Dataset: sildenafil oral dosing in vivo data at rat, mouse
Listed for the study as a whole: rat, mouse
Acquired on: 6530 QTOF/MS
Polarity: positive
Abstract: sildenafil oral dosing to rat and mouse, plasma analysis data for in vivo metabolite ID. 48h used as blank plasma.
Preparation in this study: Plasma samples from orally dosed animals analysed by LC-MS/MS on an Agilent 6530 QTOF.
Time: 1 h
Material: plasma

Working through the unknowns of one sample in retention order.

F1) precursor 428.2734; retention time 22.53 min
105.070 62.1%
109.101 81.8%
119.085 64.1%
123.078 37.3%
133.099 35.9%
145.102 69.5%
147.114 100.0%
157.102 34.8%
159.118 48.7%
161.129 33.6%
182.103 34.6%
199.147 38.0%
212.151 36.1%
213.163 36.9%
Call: Small ions: 157.102 C12H13+, 119.085 C9H11+, 109.101 C8H13+, 105.070 C8H9+. Formula: undetermined. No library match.

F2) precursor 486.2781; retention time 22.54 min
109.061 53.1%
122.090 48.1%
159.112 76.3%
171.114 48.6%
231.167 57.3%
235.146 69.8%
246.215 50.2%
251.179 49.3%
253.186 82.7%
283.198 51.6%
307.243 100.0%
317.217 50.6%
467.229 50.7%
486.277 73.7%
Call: Mass differences fit C8H13NO5 to 283.198. Formula: undetermined. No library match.

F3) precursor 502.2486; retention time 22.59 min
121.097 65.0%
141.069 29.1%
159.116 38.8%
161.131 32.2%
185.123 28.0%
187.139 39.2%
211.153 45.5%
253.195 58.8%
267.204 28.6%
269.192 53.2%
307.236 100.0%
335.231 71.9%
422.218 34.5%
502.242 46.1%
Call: Small ions: 121.097 C4H13N2O2+. Formula: undetermined. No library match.

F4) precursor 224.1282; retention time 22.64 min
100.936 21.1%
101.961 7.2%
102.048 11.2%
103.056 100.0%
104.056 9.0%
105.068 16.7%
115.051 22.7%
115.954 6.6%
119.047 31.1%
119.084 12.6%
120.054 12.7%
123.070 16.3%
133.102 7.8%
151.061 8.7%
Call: Composition C12H18NO3+; not identified further. This scan alone may not settle the call. Some main peaks are unassigned, so the spectrum may be mixed.

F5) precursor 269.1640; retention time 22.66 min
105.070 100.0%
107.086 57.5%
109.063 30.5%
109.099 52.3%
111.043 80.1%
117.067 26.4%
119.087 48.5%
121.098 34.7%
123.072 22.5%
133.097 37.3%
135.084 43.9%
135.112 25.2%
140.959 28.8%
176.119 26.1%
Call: Small ions: 135.112 C5H15N2O2+, 133.097 C5H13N2O2+, 107.086 C8H11+, 105.070 C8H9+. Formula: undetermined. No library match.

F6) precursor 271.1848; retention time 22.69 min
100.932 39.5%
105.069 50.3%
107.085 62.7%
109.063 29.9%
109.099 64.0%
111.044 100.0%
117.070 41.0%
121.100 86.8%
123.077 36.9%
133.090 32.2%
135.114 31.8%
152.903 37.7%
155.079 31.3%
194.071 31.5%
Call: Small ions: 107.085 C8H11+. Formula: undetermined. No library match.

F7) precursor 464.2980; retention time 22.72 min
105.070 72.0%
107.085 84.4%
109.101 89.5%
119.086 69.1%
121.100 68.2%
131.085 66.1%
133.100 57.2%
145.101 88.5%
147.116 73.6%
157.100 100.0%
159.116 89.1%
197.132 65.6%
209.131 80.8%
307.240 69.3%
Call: Small ions: 119.086 C9H11+, 109.101 C8H13+, 105.070 C8H9+. Formula: undetermined. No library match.

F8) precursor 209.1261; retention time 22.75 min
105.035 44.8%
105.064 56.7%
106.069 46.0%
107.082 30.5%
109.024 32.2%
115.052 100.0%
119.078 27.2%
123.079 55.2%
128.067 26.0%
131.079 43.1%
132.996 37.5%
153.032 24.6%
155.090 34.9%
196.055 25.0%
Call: Mass differences fit C6H6 to 131.079. Small ions: 107.082 C3H11N2O2+. Formula: undetermined. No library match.

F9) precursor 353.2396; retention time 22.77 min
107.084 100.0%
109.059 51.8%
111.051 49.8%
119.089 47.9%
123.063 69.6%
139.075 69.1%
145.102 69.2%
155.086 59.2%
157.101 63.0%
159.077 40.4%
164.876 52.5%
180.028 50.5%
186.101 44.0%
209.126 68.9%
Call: Formula: undetermined. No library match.

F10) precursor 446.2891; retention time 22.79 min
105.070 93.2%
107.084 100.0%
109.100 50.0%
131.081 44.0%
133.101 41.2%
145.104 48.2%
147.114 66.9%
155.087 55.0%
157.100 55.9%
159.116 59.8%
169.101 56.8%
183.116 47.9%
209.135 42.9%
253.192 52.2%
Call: Best ion formula, uncertain: C26H40NO5+. This scan alone may not settle the call. Some main peaks are unassigned, so the spectrum may be mixed.

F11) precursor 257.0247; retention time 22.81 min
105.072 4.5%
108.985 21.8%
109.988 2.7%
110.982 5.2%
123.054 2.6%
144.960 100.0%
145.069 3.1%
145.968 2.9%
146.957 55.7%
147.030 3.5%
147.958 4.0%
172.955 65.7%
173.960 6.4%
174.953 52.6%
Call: Reads as inorganic or metal-containing ion. (p = 0.80)

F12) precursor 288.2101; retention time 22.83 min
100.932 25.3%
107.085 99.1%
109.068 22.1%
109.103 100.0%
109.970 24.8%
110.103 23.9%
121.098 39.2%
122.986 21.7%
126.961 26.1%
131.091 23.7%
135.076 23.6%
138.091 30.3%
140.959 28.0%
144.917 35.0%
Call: Formula: undetermined. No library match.

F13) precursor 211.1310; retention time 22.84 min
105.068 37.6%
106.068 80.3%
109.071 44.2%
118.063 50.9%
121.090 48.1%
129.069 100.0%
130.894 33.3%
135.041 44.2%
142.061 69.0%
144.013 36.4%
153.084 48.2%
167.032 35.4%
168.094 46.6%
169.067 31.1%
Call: The ion at 106.068 would be the monomer if this is a proton-bound dimer. Formula: undetermined. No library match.

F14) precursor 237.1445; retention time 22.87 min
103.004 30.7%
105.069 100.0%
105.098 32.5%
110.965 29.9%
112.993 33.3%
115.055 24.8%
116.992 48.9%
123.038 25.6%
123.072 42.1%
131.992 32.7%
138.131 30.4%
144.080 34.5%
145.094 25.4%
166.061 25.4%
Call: Formula: undetermined. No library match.

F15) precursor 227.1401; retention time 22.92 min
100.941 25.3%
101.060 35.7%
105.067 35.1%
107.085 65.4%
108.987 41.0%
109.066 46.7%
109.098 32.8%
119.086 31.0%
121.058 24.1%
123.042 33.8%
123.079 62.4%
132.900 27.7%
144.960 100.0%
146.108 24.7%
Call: Small ions: 101.060 C5H9O2+. Formula: undetermined. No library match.

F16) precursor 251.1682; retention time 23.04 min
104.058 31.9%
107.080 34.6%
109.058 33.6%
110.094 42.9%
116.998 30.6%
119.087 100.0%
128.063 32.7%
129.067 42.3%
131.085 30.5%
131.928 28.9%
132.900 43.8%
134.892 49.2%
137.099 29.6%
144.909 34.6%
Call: Formula: undetermined. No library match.

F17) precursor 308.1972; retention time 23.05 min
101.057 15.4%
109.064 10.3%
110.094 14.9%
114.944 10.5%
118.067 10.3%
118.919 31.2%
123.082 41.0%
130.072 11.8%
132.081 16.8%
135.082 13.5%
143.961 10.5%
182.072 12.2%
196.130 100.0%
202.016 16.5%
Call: Small ions: 132.081 C9H10N+. Formula: undetermined. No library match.

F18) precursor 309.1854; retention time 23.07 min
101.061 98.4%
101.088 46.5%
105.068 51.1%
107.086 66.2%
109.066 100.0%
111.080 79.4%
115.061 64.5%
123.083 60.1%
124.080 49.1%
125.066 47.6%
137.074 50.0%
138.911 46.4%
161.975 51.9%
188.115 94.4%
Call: Best ion formula, uncertain: C21H25O2+. Some main peaks are unassigned, so the spectrum may be mixed.

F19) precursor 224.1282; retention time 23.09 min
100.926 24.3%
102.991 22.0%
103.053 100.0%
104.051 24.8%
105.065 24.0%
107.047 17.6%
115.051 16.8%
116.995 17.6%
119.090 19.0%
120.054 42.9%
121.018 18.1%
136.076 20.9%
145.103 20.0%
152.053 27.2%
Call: Best ion formula, uncertain: C12H18NO3+. This scan alone may not settle the call. Some main peaks are unassigned, so the spectrum may be mixed.

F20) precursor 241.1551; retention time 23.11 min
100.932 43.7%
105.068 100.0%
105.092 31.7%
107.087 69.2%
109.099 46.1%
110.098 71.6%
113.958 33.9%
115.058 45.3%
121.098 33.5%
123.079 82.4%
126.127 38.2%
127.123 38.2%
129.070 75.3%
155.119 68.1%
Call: Best ion formula, uncertain: C12H21N2O3+. Some main peaks are unassigned, so the spectrum may be mixed.

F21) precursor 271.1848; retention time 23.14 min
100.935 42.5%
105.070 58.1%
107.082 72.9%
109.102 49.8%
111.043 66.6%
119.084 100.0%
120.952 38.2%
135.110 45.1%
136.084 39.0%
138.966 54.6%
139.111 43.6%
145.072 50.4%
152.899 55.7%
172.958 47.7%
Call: Small ions: 109.102 C8H13+. Formula: undetermined. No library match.

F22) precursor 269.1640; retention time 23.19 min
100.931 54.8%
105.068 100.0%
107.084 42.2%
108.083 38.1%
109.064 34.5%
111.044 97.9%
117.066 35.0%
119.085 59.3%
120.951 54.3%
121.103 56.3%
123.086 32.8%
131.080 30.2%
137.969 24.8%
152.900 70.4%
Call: Formula: undetermined. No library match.

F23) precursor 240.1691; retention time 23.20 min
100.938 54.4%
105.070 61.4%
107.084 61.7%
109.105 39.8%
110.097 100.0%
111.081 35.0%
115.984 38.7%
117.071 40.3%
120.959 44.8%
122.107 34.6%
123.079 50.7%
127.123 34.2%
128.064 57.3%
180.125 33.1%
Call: Small ions: 127.123 C7H15N2+, 110.097 C7H12N+, 105.070 C8H9+. Formula: undetermined. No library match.

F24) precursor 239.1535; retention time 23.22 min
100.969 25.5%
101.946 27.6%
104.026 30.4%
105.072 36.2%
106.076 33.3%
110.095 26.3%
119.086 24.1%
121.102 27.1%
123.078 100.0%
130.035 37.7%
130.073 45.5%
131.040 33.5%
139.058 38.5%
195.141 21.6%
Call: Small ions: 121.102 C9H13+. Formula: undetermined. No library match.

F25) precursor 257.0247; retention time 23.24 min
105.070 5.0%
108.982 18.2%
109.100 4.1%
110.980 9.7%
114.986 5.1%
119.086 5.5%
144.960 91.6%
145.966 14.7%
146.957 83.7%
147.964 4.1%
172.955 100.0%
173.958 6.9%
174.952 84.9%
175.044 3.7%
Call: Reads as inorganic or metal-containing ion. (p = 0.80)

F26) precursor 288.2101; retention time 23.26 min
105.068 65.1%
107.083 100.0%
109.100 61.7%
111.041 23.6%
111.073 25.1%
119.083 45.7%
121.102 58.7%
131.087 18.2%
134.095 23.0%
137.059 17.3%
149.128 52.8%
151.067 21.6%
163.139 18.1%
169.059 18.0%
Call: Formula: undetermined. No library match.

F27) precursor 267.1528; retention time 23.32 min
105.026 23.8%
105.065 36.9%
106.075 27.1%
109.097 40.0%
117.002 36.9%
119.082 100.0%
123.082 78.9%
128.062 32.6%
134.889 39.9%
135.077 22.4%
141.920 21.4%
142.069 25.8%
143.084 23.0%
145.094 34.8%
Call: Formula: undetermined. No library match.

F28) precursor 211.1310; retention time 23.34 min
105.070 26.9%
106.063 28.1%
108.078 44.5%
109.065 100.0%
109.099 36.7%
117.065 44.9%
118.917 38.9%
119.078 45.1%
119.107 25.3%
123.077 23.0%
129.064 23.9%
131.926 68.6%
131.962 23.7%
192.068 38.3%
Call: Small ions: 119.107 C6H15O2+, 109.065 C7H9O+. Formula: undetermined. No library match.

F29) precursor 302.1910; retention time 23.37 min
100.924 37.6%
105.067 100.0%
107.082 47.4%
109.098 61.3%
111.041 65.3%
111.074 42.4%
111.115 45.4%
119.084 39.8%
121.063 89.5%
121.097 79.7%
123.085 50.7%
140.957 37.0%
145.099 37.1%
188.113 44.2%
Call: Small ions: 121.097 C4H13N2O2+. Formula: undetermined. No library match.
